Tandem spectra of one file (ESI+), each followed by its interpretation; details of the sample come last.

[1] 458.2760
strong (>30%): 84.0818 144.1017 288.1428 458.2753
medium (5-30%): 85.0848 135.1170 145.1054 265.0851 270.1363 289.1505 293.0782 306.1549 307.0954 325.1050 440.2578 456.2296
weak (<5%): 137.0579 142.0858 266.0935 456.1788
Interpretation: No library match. Candidate ion formulas, none certain: C23H40NO8+ (score 0.37, explains 54%). By mass alone: 135.1170 C10H15+, 84.0818 C5H10N+. RT = 238 s

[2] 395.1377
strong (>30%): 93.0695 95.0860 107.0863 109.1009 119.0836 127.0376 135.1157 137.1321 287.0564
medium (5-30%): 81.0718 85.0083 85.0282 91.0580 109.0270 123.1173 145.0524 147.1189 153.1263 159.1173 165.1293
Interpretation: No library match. No confident formula. By mass alone: 159.1173 C12H15+, 137.1321 C10H17+, 123.1173 C9H15+, 109.1009 C8H13+, 107.0863 C8H11+, 95.0860 C7H11+, 93.0695 C7H9+, 85.0282 C4H5O2+. RT = 242 s

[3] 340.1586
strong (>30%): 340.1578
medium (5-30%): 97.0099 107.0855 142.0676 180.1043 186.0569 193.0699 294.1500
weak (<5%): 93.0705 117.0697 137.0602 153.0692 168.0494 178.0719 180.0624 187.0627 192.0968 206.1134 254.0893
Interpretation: Ion formula probably C17H26NO4S+. (p = 0.56). RT = 255 s.
Annotated peaks: 93.0705 C7H9+ | 97.0099 C5H5S+ | 107.0855 C8H11+ | 117.0697 C9H9+ | 137.0602 C8H9O2+ | 142.0676 C7H12NS+ | 153.0692 C12H9+ | 180.1043 C7H18NO2S+ | 186.0569 C8H12NO2S+ | 192.0968 C12H16S+• | 206.1134 C13H18S+• | 294.1500 C16H24NO2S+ loss of CH2O2 | 340.1578 precursor

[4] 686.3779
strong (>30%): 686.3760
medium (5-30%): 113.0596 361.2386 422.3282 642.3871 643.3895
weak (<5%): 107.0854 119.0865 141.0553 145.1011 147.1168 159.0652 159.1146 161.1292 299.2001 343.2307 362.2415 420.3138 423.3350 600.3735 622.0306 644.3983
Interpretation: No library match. No confident formula. Neutral losses: CO2 to 642.3871, C3H2O3 to 600.3735. By mass alone: 147.1168 C11H15+, 145.1011 C11H13+, 141.0553 C7H9O3+, 119.0865 C9H11+, 107.0854 C8H11+. RT = 255 s

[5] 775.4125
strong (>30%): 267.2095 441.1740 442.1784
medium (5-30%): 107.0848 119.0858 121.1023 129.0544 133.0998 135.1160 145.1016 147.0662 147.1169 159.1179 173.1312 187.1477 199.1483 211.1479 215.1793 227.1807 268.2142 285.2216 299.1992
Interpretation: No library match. No confident formula. By mass alone: 147.1169 C11H15+, 145.1016 C11H13+, 119.0858 C9H11+, 107.0848 C8H11+. RT = 257 s

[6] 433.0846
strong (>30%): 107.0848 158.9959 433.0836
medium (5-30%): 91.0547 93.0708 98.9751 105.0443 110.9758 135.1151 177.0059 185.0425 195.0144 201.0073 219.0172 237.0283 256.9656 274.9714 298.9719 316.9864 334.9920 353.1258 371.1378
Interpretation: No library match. Candidate ion formulas, none certain: C21H18N2NaO5S+ (score 0.27, explains 87%). Neutral losses: SO3 to 353.1258. By mass alone: 107.0848 C8H11+, 105.0443 C6H5N2+, 93.0708 C7H9+, 91.0547 C7H7+. RT = 258 s

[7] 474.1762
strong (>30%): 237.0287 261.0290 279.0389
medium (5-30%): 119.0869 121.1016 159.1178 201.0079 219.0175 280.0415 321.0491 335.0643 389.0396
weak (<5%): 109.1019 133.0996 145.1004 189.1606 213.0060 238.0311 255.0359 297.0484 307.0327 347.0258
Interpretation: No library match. No confident formula. By mass alone: 159.1178 C12H15+, 121.1016 C9H13+. RT = 278 s

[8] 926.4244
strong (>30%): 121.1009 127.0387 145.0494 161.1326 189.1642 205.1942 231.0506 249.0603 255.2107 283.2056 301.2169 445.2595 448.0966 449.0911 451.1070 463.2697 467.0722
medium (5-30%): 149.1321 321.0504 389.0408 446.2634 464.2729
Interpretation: Ion formula probably C41H68NO22+. (p = 0.54). RT = 280 s.
Annotated peaks: 121.1009 C9H13+ | 127.0387 C6H7O3+ | 145.0494 C6H9O4+ | 149.1321 C11H17+ | 161.1326 C12H17+ | 189.1642 C14H21+ | 205.1942 C15H25+ | 231.0506 C9H11O7+ | 249.0603 C9H13O8+ | 255.2107 C19H27+ | 283.2056 C20H27O+ | 301.2169 C20H29O2+ | 445.2595 C26H37O6+ | 449.0911 C17H21O14+ | 451.1070 C17H23O14+ | 463.2697 C26H39O7+

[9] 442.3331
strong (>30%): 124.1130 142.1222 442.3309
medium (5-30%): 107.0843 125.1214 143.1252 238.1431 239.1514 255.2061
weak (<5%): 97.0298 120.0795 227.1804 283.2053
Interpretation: Ion formula probably C28H44NO3+. (p = 0.53). RT = 285 s.
Annotated peaks: 107.0843 C8H11+ | 120.0795 C8H10N+ | 124.1130 C8H14N+ | 142.1222 C8H16NO+ | 227.1804 C17H23+ | 238.1431 C13H20NO3+ | 239.1514 C13H21NO3+• | 283.2053 C20H27O+ | 442.3309 precursor

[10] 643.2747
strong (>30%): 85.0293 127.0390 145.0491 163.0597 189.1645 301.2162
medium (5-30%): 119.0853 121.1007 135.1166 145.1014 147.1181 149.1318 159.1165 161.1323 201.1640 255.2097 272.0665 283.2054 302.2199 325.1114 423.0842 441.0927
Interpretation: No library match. No confident formula. By mass alone: 161.1323 C12H17+, 159.1165 C12H15+, 149.1318 C11H17+, 145.1014 C11H13+, 135.1166 C10H15+, 121.1007 C9H13+, 119.0853 C9H11+, 85.0293 C4H5O2+. RT = 292 s

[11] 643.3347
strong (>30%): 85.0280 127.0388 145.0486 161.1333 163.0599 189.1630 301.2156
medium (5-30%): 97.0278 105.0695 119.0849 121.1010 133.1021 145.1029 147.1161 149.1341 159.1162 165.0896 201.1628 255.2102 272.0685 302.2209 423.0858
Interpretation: Ion C32H51O13+, likely [M+H]+ of C32H50O13; structure open. (p = 0.84). RT = 293 s.
Annotated peaks: 85.0280 C4H5O2+ | 97.0278 C5H5O2+ | 105.0695 C8H9+ | 119.0849 C9H11+ | 121.1010 C9H13+ | 127.0388 C6H7O3+ | 133.1021 C10H13+ | 145.0486 C6H9O4+ | 147.1161 C11H15+ | 159.1162 C12H15+ | 161.1333 C12H17+ | 163.0599 C6H11O5+ | 189.1630 C14H21+ | 201.1628 C15H21+ | 255.2102 C19H27+ | 272.0685 C15H12O5+• | 301.2156 C20H29O2+
Possible structures for C32H50O13 [M+H]+ (probability): Steviolbioside, C=C1CC23CCC4C(C)(C(=O)O)CCCC4(C)C2CCC1(OC1OC(CO)C(O)C(O)C1OC1OC(CO)C(O)C(O)C1O)C3 (0.13) | something else (0.87)

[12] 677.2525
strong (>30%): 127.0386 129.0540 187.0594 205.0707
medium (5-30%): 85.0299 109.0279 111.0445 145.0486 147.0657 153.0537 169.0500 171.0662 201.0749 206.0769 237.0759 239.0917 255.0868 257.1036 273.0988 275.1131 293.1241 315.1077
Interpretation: Ion formula probably C26H45O20+. Likely class: Organooxygen compounds. (p = 0.59). RT = 316 s.
Annotated peaks: 109.0279 C6H5O2+ | 111.0445 C6H7O2+ | 127.0386 C6H7O3+ | 129.0540 C6H9O3+ | 145.0486 C6H9O4+ | 147.0657 C6H11O4+ | 153.0537 C8H9O3+ | 169.0500 C8H9O4+ | 171.0662 C8H11O4+ | 187.0594 C8H11O5+ | 201.0749 C9H13O5+ | 205.0707 C8H13O6+ | 237.0759 C12H13O5+ | 239.0917 C12H15O5+ | 255.0868 C12H15O6+ | 275.1131 C12H19O7+ | 293.1241 C12H21O8+ | 315.1077 C14H19O8+

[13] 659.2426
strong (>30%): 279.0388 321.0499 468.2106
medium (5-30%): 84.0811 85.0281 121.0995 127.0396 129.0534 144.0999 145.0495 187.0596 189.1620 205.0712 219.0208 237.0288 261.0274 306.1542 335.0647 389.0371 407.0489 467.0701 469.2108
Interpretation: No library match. No confident formula. By mass alone: 127.0396 C6H7O3+, 85.0281 C4H5O2+, 84.0811 C5H10N+. RT = 316 s

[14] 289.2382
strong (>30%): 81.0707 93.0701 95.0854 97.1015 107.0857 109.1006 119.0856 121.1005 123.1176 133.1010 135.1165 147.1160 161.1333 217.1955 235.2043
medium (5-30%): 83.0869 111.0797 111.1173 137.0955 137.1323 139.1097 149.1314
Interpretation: Ion C16H33O4+, likely [M+H]+ of C16H32O4; structure open. (p = 1.00). RT = 318 s.
Annotated peaks: 81.0707 C6H9+ | 93.0701 C7H9+ | 95.0854 C7H11+ | 97.1015 C7H13+ | 107.0857 C8H11+ | 109.1006 C8H13+ | 111.0797 C7H11O+ | 111.1173 C8H15+ | 119.0856 C9H11+ | 121.1005 C9H13+ | 123.1176 C9H15+ | 133.1010 C10H13+ | 135.1165 C10H15+ | 137.0955 C9H13O+ | 137.1323 C10H17+ | 147.1160 C11H15+ | 149.1314 C11H17+ | 217.1955 C16H25+ loss of H8O4 | 235.2043 C16H27O+ loss of 3 H2O
Possible structures for C16H32O4 [M+H]+ (probability): 9,16-dihydroxy-palmitic acid, O=C(O)CCCCCCCC(O)CCCCCCCO (0.06) | 10,16-dihydroxyhexadecanoic acid, O=C(O)CCCCCCCCC(O)CCCCCCO (0.05) | 8,16-dihydroxyhexadecanoic acid, O=C(O)CCCCCCC(O)CCCCCCCCO (0.04) | something else (0.85)

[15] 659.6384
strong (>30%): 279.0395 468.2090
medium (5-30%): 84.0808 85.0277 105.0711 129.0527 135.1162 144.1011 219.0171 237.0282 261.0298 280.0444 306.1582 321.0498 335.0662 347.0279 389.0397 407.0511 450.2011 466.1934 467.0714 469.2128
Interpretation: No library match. No confident formula. By mass alone: 135.1162 C10H15+, 85.0277 C4H5O2+, 84.0808 C5H10N+. RT = 323 s

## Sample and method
Source given for the study: food metagenome
Acquired on: maXis
Preparation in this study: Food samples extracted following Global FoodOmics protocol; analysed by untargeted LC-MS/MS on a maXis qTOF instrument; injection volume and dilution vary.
Run details: material: green chili, hatch; method: dilution 1x
Dataset: GFOP - subsets - Qemistree
